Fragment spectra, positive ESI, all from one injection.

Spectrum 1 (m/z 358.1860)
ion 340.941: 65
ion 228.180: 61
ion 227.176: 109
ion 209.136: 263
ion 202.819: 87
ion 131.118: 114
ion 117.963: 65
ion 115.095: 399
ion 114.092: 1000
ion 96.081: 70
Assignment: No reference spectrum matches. No confident formula. Fragments with one fitting formula: 131.118 C6H15N2O+, 114.092 C6H12NO+, 96.081 C6H10N+. Observed at 96 s.

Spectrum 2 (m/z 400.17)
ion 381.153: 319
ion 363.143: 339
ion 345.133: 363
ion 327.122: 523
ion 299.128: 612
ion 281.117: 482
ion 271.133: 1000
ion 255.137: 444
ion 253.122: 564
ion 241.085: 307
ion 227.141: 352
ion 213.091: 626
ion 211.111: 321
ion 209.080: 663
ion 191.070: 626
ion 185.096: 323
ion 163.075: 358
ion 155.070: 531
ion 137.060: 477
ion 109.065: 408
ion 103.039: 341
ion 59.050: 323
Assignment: Ion formula probably C19H27O9+. The selected precursor is its M+1 isotope peak. Observed at 98 s.

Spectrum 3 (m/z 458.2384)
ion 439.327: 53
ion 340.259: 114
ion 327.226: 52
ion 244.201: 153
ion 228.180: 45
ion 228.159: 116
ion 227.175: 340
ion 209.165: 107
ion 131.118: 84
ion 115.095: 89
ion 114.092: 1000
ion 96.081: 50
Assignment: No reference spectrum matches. No confident formula. Fragments with one fitting formula: 131.118 C6H15N2O+, 114.092 C6H12NO+. Observed at 100 s.

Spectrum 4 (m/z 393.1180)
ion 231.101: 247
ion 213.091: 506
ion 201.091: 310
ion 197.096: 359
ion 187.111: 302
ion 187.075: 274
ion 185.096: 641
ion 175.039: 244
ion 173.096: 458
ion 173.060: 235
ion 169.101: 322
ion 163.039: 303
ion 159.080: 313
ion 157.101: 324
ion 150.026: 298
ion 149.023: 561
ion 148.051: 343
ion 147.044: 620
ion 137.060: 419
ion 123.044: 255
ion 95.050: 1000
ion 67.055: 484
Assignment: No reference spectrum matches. No confident formula. Fragments with one fitting formula: 157.101 C12H13+, 149.023 C8H5O3+, 123.044 C7H7O2+, 95.050 C6H7O+, 67.055 C5H7+. Possible markers: 149.023 (phthalate). Observed at 101 s.

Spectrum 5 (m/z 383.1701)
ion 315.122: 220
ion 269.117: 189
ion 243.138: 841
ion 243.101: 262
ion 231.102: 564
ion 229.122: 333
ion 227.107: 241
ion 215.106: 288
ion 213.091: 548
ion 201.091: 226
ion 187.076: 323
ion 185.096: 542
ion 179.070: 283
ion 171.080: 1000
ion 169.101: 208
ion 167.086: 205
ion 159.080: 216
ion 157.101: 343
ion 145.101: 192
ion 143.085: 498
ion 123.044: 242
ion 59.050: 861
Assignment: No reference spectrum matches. No confident formula. Fragments with one fitting formula: 169.101 C13H13+, 157.101 C12H13+, 145.101 C11H13+, 143.085 C11H11+, 123.044 C7H7O2+. Observed at 112 s.

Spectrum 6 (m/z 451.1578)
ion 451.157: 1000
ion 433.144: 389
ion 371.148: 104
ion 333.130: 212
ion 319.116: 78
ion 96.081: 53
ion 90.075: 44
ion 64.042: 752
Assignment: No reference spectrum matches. No confident formula. Fragments with one fitting formula: 96.081 C6H10N+. Observed at 113 s.

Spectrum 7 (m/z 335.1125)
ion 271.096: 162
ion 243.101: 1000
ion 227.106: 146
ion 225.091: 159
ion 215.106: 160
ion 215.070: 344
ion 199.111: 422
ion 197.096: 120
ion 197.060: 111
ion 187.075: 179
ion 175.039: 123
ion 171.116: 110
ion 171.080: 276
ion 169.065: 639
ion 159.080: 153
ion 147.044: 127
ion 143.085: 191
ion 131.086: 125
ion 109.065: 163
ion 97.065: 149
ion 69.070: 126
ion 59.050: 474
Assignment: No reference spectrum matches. No confident formula. Fragments with one fitting formula: 159.080 C11H11O+, 143.085 C11H11+, 131.086 C10H11+, 109.065 C7H9O+, 97.065 C6H9O+, 69.070 C5H9+. Observed at 113 s.

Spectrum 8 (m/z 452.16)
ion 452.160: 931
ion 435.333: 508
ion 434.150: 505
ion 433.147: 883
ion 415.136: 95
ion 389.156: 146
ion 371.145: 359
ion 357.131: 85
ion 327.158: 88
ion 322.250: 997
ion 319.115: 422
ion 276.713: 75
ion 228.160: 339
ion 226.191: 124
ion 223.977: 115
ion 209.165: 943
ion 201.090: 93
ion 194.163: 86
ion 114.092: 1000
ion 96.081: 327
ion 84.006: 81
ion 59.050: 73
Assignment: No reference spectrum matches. No confident formula. Fragments with one fitting formula: 114.092 C6H12NO+, 96.081 C6H10N+, 59.050 C3H7O+. Observed at 114 s.

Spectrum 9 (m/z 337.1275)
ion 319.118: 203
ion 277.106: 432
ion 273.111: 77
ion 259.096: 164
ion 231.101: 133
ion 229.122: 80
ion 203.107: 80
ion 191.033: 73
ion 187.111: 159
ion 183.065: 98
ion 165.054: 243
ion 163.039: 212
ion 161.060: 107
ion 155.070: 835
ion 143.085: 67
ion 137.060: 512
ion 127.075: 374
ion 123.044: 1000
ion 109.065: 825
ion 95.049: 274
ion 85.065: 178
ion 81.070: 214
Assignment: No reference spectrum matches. No confident formula. Fragments with one fitting formula: 143.085 C11H11+, 127.075 C7H11O2+, 123.044 C7H7O2+, 109.065 C7H9O+, 95.049 C6H7O+, 85.065 C5H9O+, 81.070 C6H9+. Observed at 129 s.

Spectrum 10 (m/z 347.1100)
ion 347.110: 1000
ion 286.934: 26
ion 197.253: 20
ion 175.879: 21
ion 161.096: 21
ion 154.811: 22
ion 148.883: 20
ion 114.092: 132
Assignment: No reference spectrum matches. No confident formula. Fragments with one fitting formula: 114.092 C6H12NO+. Observed at 135 s.

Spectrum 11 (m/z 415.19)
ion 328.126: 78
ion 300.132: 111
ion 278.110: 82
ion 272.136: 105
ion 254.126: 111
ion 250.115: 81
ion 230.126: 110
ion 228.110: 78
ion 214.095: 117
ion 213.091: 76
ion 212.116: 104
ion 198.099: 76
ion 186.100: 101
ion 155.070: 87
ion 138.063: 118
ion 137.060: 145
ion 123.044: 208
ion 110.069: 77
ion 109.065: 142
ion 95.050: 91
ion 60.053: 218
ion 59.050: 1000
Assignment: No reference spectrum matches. No confident formula. Fragments with one fitting formula: 155.070 C8H11O3+, 123.044 C7H7O2+, 109.065 C7H9O+, 95.050 C6H7O+. Observed at 140 s.

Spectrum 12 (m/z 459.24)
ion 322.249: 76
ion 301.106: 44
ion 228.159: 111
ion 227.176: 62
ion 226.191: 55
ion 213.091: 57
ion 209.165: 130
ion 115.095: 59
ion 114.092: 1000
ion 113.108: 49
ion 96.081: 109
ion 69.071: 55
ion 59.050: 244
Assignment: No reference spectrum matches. No confident formula. Fragments with one fitting formula: 114.092 C6H12NO+, 96.081 C6H10N+, 69.071 C5H9+. Observed at 141 s.

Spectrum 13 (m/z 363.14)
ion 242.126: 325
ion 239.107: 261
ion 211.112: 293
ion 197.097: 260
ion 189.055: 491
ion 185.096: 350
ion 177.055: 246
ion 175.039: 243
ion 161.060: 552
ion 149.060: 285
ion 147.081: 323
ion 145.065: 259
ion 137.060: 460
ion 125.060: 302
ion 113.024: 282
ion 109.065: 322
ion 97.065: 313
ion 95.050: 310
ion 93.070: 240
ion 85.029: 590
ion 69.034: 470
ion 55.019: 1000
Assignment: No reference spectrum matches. No confident formula. Fragments with one fitting formula: 145.065 C10H9O+, 125.060 C7H9O2+, 113.024 C5H5O3+, 109.065 C7H9O+, 97.065 C6H9O+, 95.050 C6H7O+, 93.070 C7H9+, 85.029 C4H5O2+, 69.034 C4H5O+. Observed at 147 s.

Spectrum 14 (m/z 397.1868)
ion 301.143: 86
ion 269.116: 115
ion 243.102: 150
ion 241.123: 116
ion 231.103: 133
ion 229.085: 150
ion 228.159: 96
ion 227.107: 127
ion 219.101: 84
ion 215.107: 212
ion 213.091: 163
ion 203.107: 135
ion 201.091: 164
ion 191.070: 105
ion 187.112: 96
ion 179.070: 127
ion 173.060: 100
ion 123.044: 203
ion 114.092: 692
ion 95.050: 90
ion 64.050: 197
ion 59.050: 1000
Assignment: Reads as calcium adduct ion (CaC14H33N2O8+). Observed at 162 s.

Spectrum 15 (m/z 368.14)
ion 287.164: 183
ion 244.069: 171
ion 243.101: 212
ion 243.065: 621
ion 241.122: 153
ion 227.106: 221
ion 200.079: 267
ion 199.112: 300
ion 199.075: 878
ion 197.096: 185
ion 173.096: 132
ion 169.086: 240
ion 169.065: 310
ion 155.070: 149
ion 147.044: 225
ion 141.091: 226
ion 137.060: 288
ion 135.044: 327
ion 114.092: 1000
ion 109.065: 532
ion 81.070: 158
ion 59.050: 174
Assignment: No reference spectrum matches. No confident formula. Fragments with one fitting formula: 155.070 C8H11O3+, 141.091 C8H13O2+, 114.092 C6H12NO+, 109.065 C7H9O+, 81.070 C6H9+. Observed at 163 s.

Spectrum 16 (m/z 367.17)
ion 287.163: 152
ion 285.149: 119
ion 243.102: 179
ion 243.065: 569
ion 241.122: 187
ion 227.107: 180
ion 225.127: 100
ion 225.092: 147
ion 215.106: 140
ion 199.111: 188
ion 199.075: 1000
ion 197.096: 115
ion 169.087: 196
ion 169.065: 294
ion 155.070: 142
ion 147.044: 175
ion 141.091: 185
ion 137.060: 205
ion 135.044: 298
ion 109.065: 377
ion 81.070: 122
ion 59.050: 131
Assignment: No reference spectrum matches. No confident formula. Fragments with one fitting formula: 169.087 C9H13O3+, 155.070 C8H11O3+, 141.091 C8H13O2+, 109.065 C7H9O+, 81.070 C6H9+, 59.050 C3H7O+. Observed at 164 s.

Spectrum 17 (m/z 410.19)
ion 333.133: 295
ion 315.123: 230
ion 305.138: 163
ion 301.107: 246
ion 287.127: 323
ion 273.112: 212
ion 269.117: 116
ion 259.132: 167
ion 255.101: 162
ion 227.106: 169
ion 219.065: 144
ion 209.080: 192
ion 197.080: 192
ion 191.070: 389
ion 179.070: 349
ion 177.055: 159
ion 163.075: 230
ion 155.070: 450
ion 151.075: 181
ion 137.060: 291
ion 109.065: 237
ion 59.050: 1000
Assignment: Ion formula probably C21H29O8+. The selected precursor is its M+1 isotope peak. Observed at 175 s.

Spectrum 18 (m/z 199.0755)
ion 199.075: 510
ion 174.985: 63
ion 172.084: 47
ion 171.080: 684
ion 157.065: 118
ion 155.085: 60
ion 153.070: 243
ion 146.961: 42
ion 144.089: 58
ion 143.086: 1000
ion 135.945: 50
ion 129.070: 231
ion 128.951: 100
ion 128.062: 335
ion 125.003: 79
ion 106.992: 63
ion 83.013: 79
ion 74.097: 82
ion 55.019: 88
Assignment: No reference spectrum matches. No confident formula. Fragments with one fitting formula: 143.086 C11H11+, 129.070 C10H9+, 74.097 C4H12N+. Observed at 176 s.

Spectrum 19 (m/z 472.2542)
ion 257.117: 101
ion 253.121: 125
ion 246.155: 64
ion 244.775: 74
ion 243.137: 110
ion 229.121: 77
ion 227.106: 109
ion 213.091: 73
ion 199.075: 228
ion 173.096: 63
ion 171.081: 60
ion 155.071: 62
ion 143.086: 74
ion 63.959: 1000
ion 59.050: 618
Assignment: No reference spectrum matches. No confident formula. Fragments with one fitting formula: 155.071 C8H11O3+, 143.086 C11H11+. Observed at 184 s.

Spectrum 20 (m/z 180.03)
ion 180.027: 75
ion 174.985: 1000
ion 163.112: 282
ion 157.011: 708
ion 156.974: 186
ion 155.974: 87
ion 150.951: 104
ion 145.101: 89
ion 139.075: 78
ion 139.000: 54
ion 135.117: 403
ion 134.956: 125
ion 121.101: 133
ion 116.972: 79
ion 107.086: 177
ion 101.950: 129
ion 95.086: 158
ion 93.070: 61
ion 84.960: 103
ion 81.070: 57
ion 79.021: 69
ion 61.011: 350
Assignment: Likely inorganic or metal-containing ion. Observed at 226 s.

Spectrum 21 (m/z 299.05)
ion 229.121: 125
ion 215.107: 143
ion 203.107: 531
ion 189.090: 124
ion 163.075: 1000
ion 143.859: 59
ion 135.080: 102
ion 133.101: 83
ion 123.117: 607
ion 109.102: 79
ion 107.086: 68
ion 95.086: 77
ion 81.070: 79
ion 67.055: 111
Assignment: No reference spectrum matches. No confident formula. Fragments with one fitting formula: 95.086 C7H11+, 81.070 C6H9+, 67.055 C5H7+. Observed at 232 s.

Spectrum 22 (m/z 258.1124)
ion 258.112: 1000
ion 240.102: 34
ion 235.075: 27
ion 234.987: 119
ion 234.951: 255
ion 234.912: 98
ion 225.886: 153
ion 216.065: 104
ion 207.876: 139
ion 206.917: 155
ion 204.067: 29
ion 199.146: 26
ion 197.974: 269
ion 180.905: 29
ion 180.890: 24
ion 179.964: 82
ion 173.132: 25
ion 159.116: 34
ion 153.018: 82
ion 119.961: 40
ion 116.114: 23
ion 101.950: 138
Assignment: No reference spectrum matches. No confident formula. Observed at 249 s.

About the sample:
Sample origin: Euphorbiaceae
MS platform: Q-Exactive Plus
Preparation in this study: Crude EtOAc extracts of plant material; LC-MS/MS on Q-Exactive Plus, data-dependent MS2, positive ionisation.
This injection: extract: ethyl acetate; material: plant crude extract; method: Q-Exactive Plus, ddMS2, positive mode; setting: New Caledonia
Title: New Caledonian Euphorbiaceae part2
